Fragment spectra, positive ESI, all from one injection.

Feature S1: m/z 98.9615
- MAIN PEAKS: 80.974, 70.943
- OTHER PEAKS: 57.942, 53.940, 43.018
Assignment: Likely inorganic or metal-containing ion. (p = 0.80).

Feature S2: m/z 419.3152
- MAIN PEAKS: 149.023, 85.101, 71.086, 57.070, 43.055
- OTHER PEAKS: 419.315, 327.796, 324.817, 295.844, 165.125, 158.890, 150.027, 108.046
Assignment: Tentatively Diisononyl phthalate, CC(C)CCCCCCOC(=O)c1ccccc1C(=O)OCCCCCCC(C)C or a related isomer (C26H42O4, [M+H]+). Class: Benzene and substituted derivatives. (p = 0.68).
Structure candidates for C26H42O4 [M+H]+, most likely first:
  Diisononyl phthalate, CC(C)CCCCCCOC(=O)c1ccccc1C(=O)OCCCCCCC(C)C (0.68)
  Bis(3,5,5-trimethylhexyl) phthalate, CC(CCOC(=O)c1ccccc1C(=O)OCCC(C)CC(C)(C)C)CC(C)(C)C (0.08)
  something else (0.24)
Assigned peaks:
  m/z 43.055 C3H7+
  m/z 57.070 C4H9+
  m/z 71.086 C5H11+
  m/z 85.101 C6H13+
  m/z 149.023 C8H5O3+
  m/z 419.315 C26H43O4+ (precursor)

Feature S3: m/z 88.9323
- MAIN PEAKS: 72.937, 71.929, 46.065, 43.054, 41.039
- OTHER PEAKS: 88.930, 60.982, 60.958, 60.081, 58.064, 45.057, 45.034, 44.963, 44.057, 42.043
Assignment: Reads as iron adduct ion (FeHO2+). (p = 0.97).

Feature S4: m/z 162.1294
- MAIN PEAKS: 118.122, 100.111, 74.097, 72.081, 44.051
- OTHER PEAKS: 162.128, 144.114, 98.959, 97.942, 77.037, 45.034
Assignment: Small ions: 100.111 C6H14N+.

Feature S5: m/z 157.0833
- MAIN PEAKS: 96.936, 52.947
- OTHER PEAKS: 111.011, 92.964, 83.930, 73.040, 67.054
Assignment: Likely inorganic or metal-containing ion. (p = 0.80).

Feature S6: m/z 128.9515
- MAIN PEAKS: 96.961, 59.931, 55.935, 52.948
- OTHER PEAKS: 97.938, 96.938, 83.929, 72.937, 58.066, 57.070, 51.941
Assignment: Likely inorganic or metal-containing ion. (p = 0.80).

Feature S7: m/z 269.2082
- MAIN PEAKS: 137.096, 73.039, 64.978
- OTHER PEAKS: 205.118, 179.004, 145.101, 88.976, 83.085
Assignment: No confident match or formula.

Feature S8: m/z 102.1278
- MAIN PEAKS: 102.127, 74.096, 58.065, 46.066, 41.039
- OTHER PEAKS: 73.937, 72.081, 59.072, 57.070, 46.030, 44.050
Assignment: [M+H]+ of C6H15N, probably Triethylamine, CCN(CC)CC. Class: Organonitrogen compounds. (p = 0.80).
Structure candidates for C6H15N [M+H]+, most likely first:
  Triethylamine, CCN(CC)CC (0.80)
  something else (0.20)
Assigned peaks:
  m/z 41.039 C3H5+
  m/z 44.050 C2H6N+
  m/z 46.066 C2H8N+
  m/z 57.070 C4H9+
  m/z 58.065 C3H8N+
  m/z 72.081 C4H10N+
  m/z 74.096 C4H12N+
  m/z 102.127 C6H16N+ (precursor)

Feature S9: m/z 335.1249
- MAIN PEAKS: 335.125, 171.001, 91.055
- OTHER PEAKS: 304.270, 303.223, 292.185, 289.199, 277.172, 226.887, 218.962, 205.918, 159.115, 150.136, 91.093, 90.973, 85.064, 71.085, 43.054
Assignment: Best ion formula, uncertain: C19H20NaO4+.

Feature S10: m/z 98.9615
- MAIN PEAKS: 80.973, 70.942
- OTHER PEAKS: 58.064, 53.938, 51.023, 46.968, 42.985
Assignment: Likely inorganic or metal-containing ion. (p = 0.80).

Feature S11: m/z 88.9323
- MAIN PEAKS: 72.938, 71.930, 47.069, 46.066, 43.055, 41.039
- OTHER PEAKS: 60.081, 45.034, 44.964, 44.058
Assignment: Reads as iron adduct ion (FeHO2+). (p = 0.97).

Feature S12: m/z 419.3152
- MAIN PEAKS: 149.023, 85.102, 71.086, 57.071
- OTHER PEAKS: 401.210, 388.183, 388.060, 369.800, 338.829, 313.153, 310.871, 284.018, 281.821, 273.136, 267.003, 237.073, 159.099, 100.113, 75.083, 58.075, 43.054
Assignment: Best ion formula, uncertain: C26H43O4+. This spectrum alone may not be enough to confirm it. (p = 0.64).
Assigned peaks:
  m/z 43.054 C3H7+
  m/z 57.071 C4H9+
  m/z 71.086 C5H11+
  m/z 85.102 C6H13+
  m/z 149.023 C8H5O3+

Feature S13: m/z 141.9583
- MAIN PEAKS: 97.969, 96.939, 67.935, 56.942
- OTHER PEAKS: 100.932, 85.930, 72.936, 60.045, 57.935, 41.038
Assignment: Likely inorganic or metal-containing ion. (p = 0.80).

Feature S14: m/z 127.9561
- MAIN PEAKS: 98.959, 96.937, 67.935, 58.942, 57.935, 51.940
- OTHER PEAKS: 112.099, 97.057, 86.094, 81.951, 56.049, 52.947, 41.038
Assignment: Likely inorganic or metal-containing ion. (p = 0.80).

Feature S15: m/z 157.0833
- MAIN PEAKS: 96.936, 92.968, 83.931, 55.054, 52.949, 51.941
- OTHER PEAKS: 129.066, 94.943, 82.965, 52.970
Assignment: Likely inorganic or metal-containing ion. (p = 0.80).

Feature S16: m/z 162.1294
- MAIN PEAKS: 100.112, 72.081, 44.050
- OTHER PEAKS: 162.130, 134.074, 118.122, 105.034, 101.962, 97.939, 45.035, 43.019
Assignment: Small ions: 100.112 C6H14N+, 72.081 C4H10N+, 44.050 C2H6N+.

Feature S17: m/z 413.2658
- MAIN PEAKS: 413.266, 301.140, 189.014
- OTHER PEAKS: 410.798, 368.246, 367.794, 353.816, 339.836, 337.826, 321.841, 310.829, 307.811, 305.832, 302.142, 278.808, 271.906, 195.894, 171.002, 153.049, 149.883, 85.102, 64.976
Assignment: Tentatively Diisooctyl phthalate, CC(C)CCCCCOC(=O)c1ccccc1C(=O)OCCCCCC(C)C or a related isomer (C24H38O4, [M+Na]+).

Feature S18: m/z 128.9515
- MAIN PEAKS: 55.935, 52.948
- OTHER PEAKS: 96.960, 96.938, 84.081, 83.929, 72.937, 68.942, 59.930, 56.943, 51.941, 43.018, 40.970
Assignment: Likely inorganic or metal-containing ion. (p = 0.80).

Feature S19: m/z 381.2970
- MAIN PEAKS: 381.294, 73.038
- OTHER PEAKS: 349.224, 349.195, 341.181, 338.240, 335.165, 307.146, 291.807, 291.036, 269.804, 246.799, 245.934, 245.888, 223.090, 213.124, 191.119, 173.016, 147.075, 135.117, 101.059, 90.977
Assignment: Small ions: 147.075 C5H11N2O3+, 135.117 C10H15+.

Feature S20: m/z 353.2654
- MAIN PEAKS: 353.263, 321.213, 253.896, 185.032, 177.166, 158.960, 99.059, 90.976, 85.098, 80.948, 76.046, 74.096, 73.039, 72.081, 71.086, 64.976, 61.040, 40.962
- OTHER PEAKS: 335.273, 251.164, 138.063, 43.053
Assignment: Small ions: 74.096 C4H12N+, 73.039 C2H5N2O+, 72.081 C4H10N+, 71.086 C5H11+.

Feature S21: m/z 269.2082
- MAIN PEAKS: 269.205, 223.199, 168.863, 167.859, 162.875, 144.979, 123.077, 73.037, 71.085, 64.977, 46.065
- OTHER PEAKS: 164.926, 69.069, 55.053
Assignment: Small ions: 71.085 C5H11+, 69.069 C5H9+, 55.053 C4H7+, 46.065 C2H8N+.

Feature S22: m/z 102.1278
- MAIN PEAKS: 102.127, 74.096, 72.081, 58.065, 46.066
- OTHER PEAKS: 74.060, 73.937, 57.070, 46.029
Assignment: [M+H]+ of C6H15N, probably Triethylamine, CCN(CC)CC. Class: Organonitrogen compounds. (p = 0.80).
Structure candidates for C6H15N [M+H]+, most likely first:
  Triethylamine, CCN(CC)CC (0.80)
  something else (0.20)
Assigned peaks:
  m/z 46.066 C2H8N+
  m/z 57.070 C4H9+
  m/z 58.065 C3H8N+
  m/z 72.081 C4H10N+
  m/z 74.096 C4H12N+
  m/z 102.127 C6H16N+ (precursor)

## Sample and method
Organism or sample type: Homo sapiens
Mass spectrometer: 6545 Q-TOF LC/MS
Data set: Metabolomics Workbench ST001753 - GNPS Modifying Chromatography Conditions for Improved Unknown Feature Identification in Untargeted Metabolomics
Keywords: GNPS
Repository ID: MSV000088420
